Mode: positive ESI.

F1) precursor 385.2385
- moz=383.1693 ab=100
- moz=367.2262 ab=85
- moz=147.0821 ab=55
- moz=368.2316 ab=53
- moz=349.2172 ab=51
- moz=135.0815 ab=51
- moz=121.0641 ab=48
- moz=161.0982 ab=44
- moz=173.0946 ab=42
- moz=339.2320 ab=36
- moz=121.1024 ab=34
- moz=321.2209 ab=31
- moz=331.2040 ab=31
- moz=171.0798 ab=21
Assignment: Composition C24H33O4+; not identified further. A better scan would help confirm this. Elutes at 4.5 min.

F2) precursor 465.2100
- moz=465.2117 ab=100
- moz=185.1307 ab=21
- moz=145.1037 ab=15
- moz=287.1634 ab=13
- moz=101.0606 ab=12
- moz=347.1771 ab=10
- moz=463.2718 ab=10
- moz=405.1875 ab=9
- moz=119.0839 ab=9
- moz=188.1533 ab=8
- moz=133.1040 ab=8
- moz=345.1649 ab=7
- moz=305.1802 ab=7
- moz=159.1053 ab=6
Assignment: Best ion formula, uncertain: C22H34NaO9+. Elutes at 4.7 min.

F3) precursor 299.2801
- moz=299.2802 ab=100 label=C16H35N4O+ (precursor)
- moz=240.2317 ab=32 label=C15H30NO+ (CH5N3 lost)
- moz=282.2548 ab=10 label=C16H32N3O+ (NH3 lost)
- moz=121.0994 ab=8
- moz=239.2509 ab=6
- moz=79.0536 ab=5 label=C6H7+
- moz=93.0700 ab=5 label=C7H9+
- moz=241.2376 ab=4
- moz=114.1031 ab=4 label=C5H12N3+
- moz=97.0781 ab=3
- moz=242.2474 ab=2 label=C15H32NO+ (CH3N3 lost)
- moz=283.1870 ab=2
- moz=151.1526 ab=2
- moz=162.1345 ab=2
Assignment: Likely formula C16H34N4O ([M+H]+, ion C16H35N4O+). A better scan would help confirm this. Estimated probability 0.88. Elutes at 4.5 min.
Possible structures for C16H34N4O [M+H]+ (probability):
N-[4-(diaminomethylideneamino)butyl]undecanamide, CCCCCCCCCCC(=O)NCCCCNC(=N)N (in silico) 0.09
none of these 0.91

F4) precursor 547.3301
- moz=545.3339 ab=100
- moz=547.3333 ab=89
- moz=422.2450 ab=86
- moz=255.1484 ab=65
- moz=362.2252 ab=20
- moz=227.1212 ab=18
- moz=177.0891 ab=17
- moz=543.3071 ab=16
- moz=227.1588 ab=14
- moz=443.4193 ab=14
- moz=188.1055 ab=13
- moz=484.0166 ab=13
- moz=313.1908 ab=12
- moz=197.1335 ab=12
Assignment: Formula: undetermined. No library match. Elutes at 4.7 min.

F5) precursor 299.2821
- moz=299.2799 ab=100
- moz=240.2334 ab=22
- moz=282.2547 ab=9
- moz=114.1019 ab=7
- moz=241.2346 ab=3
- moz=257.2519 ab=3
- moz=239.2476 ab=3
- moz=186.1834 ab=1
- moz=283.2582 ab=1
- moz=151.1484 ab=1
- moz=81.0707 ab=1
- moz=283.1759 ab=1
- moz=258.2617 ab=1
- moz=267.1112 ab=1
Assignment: Best ion formula, uncertain: C16H35N4O+. A better scan would help confirm this. Elutes at 4.7 min.

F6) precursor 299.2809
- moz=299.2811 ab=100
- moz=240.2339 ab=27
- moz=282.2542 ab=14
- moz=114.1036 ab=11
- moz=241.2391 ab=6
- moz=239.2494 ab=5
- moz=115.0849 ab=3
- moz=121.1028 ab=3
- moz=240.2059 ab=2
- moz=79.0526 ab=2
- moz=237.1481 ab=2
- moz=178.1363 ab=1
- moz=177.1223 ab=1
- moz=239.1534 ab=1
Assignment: Composition C16H35N4O+; not identified further. A better scan would help confirm this. Elutes at 4.5 min.

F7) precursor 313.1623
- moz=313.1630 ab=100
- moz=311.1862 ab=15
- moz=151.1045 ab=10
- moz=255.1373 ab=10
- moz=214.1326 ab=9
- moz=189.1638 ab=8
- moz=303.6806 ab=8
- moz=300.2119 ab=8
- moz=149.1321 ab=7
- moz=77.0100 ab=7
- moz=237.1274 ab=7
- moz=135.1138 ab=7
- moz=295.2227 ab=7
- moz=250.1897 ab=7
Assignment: Best ion formula, uncertain: C14H26NaO6+. A better scan would help confirm this. Elutes at 4.8 min.

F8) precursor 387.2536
- moz=369.2423 ab=100 label=C24H33O3+ (H2O lost)
- moz=387.2539 ab=66 label=C24H35O4+ (precursor)
- moz=323.2383 ab=34
- moz=370.2445 ab=30
- moz=351.2319 ab=22 label=C24H31O2+ (2 H2O lost)
- moz=121.0653 ab=7 label=C8H9O+
- moz=324.2398 ab=7
- moz=97.0641 ab=6 label=C6H9O+
- moz=109.0638 ab=6 label=C7H9O+
- moz=173.0942 ab=6
- moz=147.0809 ab=5 label=C10H11O+
- moz=199.1455 ab=5
- moz=333.2209 ab=5 label=C24H29O+ (3 H2O lost)
- moz=245.1521 ab=5
Assignment: Tentatively 3,12-Dioxochol-4-en-24-oic Acid, CC(CCC(=O)O)C1CCC2C3CCC4=CC(=O)CCC4(C)C3CC(=O)C12C or a related isomer (C24H34O4, [M+H]+). Class: Steroids and steroid derivatives. Estimated probability 0.50. Elutes at 4.7 min.
Possible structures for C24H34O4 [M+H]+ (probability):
3,12-Dioxochol-4-en-24-oic Acid, CC(CCC(=O)O)C1CCC2C3CCC4=CC(=O)CCC4(C)C3CC(=O)C12C 0.23
CC12CCC(=O)C=C1CCC1C2CCC2(C)C1C1CCC1C2(O)CCC(=O)O 0.03
none of these 0.74

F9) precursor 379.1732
- moz=379.1718 ab=100 label=C18H28NaO7+ (precursor)
- moz=121.1016 ab=65 label=C9H13+
- moz=301.1662 ab=26
- moz=237.1487 ab=20 label=C14H21O3+
- moz=319.1536 ab=16 label=C18H23O5+ (H5NaO2 lost)
- moz=241.1408 ab=12 label=C11H22NaO4+
- moz=259.1293 ab=12
- moz=177.1284 ab=11
- moz=122.1029 ab=11
- moz=362.2910 ab=9
- moz=361.2855 ab=9
- moz=321.1548 ab=8
- moz=344.2548 ab=8
- moz=320.1574 ab=8
Assignment: Best ion formula, uncertain: C18H28NaO7+. Estimated probability 0.57. Elutes at 4.5 min.

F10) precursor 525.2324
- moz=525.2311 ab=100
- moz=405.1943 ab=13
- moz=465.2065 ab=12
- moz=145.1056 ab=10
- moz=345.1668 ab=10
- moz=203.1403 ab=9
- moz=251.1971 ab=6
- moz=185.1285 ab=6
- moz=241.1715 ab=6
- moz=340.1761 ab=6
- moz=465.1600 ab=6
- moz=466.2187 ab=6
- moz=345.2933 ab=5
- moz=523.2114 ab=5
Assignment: Best ion formula, uncertain: C24H38NaO11+. A better scan would help confirm this. Elutes at 4.7 min.

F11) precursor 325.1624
- moz=325.1621 ab=100 label=C15H26NaO6+ (precursor)
- moz=123.1164 ab=24 label=C9H15+
- moz=323.1827 ab=22
- moz=265.1451 ab=12
- moz=81.0704 ab=8 label=C6H9+
- moz=243.1595 ab=7 label=C13H23O4+ (C2H3NaO2 lost)
- moz=83.0097 ab=4 label=C2H4NaO2+
- moz=205.1191 ab=3 label=C11H18NaO2+
- moz=281.1466 ab=3
- moz=125.0918 ab=3
- moz=282.1453 ab=2
- moz=121.0653 ab=2 label=C8H9O+
- moz=151.0657 ab=2
- moz=323.0999 ab=2
Assignment: Best ion formula, uncertain: C15H26NaO6+. A better scan would help confirm this. Estimated probability 0.82. Elutes at 4.9 min.

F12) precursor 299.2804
- moz=299.2800 ab=100 label=C16H35N4O+ (precursor)
- moz=240.2326 ab=27 label=C15H30NO+ (CH5N3 lost)
- moz=282.2539 ab=16 label=C16H32N3O+ (NH3 lost)
- moz=114.1017 ab=8 label=C5H12N3+
- moz=241.2368 ab=6
- moz=239.2504 ab=5
- moz=115.0866 ab=4 label=C5H11N2O+
- moz=283.2562 ab=3
- moz=257.2565 ab=2
- moz=186.1845 ab=1 label=C11H24NO+
- moz=81.0695 ab=1 label=C6H9+
- moz=161.1333 ab=1 label=C12H17+
- moz=151.1453 ab=1
- moz=133.1005 ab=1
Assignment: Likely formula C16H34N4O ([M+H]+, ion C16H35N4O+). A better scan would help confirm this. Estimated probability 0.78. Elutes at 4.8 min.
Possible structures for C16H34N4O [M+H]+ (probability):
N-[4-(diaminomethylideneamino)butyl]undecanamide, CCCCCCCCCCC(=O)NCCCCNC(=N)N (in silico) 0.08
none of these 0.92

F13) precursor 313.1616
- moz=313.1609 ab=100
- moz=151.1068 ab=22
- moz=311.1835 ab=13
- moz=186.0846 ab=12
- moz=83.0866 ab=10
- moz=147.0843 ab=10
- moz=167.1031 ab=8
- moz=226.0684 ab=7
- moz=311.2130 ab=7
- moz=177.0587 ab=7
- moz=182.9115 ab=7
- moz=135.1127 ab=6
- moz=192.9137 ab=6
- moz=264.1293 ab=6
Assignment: Best ion formula, uncertain: C14H26NaO6+. A better scan would help confirm this. Elutes at 4.7 min.

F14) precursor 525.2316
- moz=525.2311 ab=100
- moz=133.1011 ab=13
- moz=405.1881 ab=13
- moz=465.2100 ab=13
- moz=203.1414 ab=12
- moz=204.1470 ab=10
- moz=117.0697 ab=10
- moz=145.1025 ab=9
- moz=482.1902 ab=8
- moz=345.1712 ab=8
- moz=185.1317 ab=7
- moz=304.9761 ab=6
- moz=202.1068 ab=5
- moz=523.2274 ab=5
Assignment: Best ion formula, uncertain: C24H38NaO11+. A better scan would help confirm this. Elutes at 4.7 min.

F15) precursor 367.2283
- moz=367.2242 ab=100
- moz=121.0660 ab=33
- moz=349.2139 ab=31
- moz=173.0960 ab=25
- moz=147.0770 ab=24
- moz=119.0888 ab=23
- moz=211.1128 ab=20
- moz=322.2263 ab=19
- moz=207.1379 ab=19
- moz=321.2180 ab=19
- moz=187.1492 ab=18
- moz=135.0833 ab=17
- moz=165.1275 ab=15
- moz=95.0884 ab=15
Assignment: Fragments with one fitting formula: 165.1275 C11H17O+. Formula: undetermined. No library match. Elutes at 4.5 min.

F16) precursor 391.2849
- moz=373.2747 ab=100 label=C24H37O3+ (H2O lost)
- moz=355.2659 ab=56
- moz=327.2677 ab=48 label=C23H35O+ (CH2O2 + H2O lost)
- moz=389.2410 ab=41
- moz=391.2834 ab=29 label=C24H39O4+ (precursor)
- moz=309.2572 ab=26 label=C23H33+ (CH6O4 lost)
- moz=337.2517 ab=23 label=C24H33O+ (3 H2O lost)
- moz=215.1788 ab=21 label=C16H23+
- moz=374.2727 ab=21
- moz=161.1325 ab=20 label=C12H17+
- moz=147.1141 ab=17
- moz=356.2689 ab=16
- moz=253.1950 ab=10
- moz=201.1628 ab=9 label=C15H21+
Assignment: Tentatively 12-Ketolithocholic acid, CC(CCC(=O)O)C1CCC2C3CCC4CC(O)CCC4(C)C3CC(=O)C12C or a related isomer (C24H38O4, [M+H]+). Class: Steroids and steroid derivatives. Estimated probability 0.52. Elutes at 4.8 min.
Possible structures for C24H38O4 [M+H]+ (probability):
12-Ketolithocholic acid, CC(CCC(=O)O)C1CCC2C3CCC4CC(O)CCC4(C)C3CC(=O)C12C 0.12
3beta-Hydroxy-11-oxo-5beta-cholan-24-oic Acid, CC(CCC(=O)O)C1CCC2C3CCC4CC(O)CCC4(C)C3C(=O)CC12C 0.08
CC(CCC(=O)O)C1CCC2C3CCC4CCCCC4(C)C3C(=O)C(O)C12C 0.04
3a,7k-chenodeoxy-cholic-acid, CC(CCC(=O)O)C1CCC2C3C(=O)CC4CC(O)CCC4(C)C3CCC12C 0.04
none of these 0.72

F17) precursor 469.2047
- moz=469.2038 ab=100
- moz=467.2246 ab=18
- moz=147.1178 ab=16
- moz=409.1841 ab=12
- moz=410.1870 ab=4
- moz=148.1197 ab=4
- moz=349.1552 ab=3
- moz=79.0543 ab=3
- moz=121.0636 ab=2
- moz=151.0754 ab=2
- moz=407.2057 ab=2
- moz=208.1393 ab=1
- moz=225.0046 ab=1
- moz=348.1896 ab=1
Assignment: Best ion formula, uncertain: C21H34NaO10+. A better scan would help confirm this. Elutes at 4.8 min.

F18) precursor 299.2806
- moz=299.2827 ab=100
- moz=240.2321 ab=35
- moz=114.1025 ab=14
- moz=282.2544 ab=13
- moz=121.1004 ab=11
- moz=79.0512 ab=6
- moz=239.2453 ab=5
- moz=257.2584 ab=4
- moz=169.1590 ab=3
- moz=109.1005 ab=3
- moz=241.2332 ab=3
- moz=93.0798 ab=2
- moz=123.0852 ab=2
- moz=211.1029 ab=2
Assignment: Mass differences fit NH3 to 282.2544. Candidate ion formulas, none certain: C16H35N4O+, score 0.88. If right, neutral C16H34N4O, [M+H]+. Assuming C16H35N4O+: peaks explained: 282.2544 C16H32N3O+, 257.2584 C15H33N2O+, 240.2321 C15H30NO+, 169.1590 C11H21O+, 121.1004 C9H13+, 114.1025 C5H12N3+, 109.1005 C8H13+. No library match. Elutes at 4.6 min.

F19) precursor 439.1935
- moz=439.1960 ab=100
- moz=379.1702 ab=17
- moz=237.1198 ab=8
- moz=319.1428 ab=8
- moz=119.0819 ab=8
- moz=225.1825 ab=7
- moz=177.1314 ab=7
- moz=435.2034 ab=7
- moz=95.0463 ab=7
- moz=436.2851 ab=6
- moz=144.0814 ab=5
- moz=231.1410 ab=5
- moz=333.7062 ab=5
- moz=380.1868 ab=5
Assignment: Fragments with one fitting formula: 119.0819 C4H11N2O2+. Formula: undetermined. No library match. Elutes at 4.5 min.

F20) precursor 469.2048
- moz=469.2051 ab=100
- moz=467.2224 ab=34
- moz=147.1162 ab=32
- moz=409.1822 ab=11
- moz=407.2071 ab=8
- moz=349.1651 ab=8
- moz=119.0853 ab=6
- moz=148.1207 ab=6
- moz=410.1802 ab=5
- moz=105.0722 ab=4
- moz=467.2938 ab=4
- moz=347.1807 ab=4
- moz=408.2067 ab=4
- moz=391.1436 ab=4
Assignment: Best ion formula, uncertain: C21H34NaO10+. A better scan would help confirm this. Elutes at 4.8 min.

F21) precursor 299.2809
- moz=299.2813 ab=100 label=C16H35N4O+ (precursor)
- moz=240.2315 ab=34 label=C15H30NO+ (CH5N3 lost)
- moz=282.2546 ab=9 label=C16H32N3O+ (NH3 lost)
- moz=121.1008 ab=9 label=C9H13+
- moz=114.1018 ab=9 label=C5H12N3+
- moz=241.2389 ab=6 label=C13H29N4+ (C3H6O lost)
- moz=93.0695 ab=4 label=C7H9+
- moz=239.2471 ab=4
- moz=95.0867 ab=4
- moz=257.2589 ab=3 label=C15H33N2O+ (CH2N2 lost)
- moz=79.0544 ab=3 label=C6H7+
- moz=161.1263 ab=2
- moz=151.1478 ab=2 label=C11H19+
- moz=186.1860 ab=2 label=C11H24NO+
Assignment: Likely formula C16H34N4O ([M+H]+, ion C16H35N4O+). Estimated probability 0.90. Elutes at 4.5 min.
Possible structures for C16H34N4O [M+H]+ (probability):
N-[4-(diaminomethylideneamino)butyl]undecanamide, CCCCCCCCCCC(=O)NCCCCNC(=N)N (in silico) 0.11
none of these 0.89

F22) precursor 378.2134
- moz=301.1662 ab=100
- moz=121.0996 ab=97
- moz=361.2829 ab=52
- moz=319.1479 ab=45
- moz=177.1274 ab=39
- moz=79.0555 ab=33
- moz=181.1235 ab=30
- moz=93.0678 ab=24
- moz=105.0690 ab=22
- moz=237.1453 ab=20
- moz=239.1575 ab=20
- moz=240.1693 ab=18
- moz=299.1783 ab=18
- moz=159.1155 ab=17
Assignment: Best ion formula, uncertain: C17H32NO8+. A better scan would help confirm this. Some main peaks are unassigned, so the spectrum may be mixed. Elutes at 4.5 min.

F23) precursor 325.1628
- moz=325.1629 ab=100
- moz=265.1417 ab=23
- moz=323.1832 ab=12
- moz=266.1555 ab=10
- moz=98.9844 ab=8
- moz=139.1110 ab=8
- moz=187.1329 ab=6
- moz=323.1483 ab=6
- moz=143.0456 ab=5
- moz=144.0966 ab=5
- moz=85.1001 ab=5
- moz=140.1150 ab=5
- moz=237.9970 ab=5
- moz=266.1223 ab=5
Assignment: Best ion formula, uncertain: C15H26NaO6+. A better scan would help confirm this. Elutes at 4.9 min.

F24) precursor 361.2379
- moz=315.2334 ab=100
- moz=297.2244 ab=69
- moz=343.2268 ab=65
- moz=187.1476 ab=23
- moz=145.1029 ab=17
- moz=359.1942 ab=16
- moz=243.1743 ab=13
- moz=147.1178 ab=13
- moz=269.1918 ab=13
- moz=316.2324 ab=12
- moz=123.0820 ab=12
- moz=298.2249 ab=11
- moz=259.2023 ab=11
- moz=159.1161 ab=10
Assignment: Likely formula C22H32O4 ([M+H]+, ion C22H33O4+). Elutes at 4.5 min.

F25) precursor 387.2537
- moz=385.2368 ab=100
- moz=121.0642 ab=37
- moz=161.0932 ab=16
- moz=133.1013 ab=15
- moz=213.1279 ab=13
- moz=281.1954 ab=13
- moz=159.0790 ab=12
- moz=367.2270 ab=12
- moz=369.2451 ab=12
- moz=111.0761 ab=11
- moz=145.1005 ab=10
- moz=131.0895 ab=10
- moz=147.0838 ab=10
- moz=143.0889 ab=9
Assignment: Best ion formula, uncertain: C24H35O4+. Elutes at 4.6 min.

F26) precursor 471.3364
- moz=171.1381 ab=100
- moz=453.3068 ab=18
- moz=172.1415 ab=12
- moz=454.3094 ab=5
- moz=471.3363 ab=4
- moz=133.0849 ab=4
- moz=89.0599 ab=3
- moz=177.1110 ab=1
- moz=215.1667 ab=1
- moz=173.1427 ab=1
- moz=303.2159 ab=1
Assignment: Fragments with one fitting formula: 171.1381 C10H19O2+. Candidate ion formulas, none certain: C24H47N4O3S+, score 0.28. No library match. Elutes at 4.9 min.

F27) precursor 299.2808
- moz=299.2805 ab=100 label=C16H35N4O+ (precursor)
- moz=240.2324 ab=21 label=C15H30NO+ (CH5N3 lost)
- moz=282.2560 ab=8
- moz=114.1016 ab=5 label=C5H12N3+
- moz=239.2528 ab=4
- moz=241.2381 ab=3
- moz=186.1828 ab=2
- moz=109.0996 ab=2
- moz=257.2545 ab=2
- moz=131.1302 ab=2
- moz=221.8045 ab=1
- moz=133.0936 ab=1
- moz=151.1497 ab=1
- moz=179.1396 ab=1
Assignment: Likely formula C16H34N4O ([M+H]+, ion C16H35N4O+). A better scan would help confirm this. Estimated probability 0.88. Elutes at 4.5 min.
Possible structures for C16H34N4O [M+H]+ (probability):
N-[4-(diaminomethylideneamino)butyl]undecanamide, CCCCCCCCCCC(=O)NCCCCNC(=N)N (in silico) 0.09
none of these 0.91

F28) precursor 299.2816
- moz=299.2810 ab=100 label=C16H35N4O+ (precursor)
- moz=240.2327 ab=32 label=C15H30NO+ (CH5N3 lost)
- moz=282.2522 ab=9
- moz=114.1013 ab=7
- moz=239.2487 ab=7 label=C15H31N2+ (CH4N2O lost)
- moz=241.2339 ab=5
- moz=81.0699 ab=2 label=C6H9+
- moz=257.2561 ab=2
- moz=283.2656 ab=2
- moz=115.0974 ab=2 label=C4H11N4+
- moz=151.1464 ab=1
- moz=186.1849 ab=1
- moz=169.1566 ab=1
- moz=149.1344 ab=1
Assignment: Likely formula C16H34N4O ([M+H]+, ion C16H35N4O+). A better scan would help confirm this. Estimated probability 0.87. Elutes at 4.8 min.
Possible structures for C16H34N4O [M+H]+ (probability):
N-[4-(diaminomethylideneamino)butyl]undecanamide, CCCCCCCCCCC(=O)NCCCCNC(=N)N (in silico) 0.09
none of these 0.91

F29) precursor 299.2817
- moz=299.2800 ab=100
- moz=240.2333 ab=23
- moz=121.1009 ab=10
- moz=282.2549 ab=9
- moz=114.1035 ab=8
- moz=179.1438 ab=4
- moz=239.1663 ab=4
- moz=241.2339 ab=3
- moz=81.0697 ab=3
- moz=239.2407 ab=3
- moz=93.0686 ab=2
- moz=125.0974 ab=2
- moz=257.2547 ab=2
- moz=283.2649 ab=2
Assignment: Composition C16H35N4O+; not identified further. A better scan would help confirm this. Elutes at 4.6 min.

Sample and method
Species: Homo sapiens
Instrument: maXis
Study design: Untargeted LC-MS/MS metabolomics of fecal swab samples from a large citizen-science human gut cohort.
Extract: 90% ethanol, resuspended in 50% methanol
Material: feces
Project: AmericanGut3K dataset
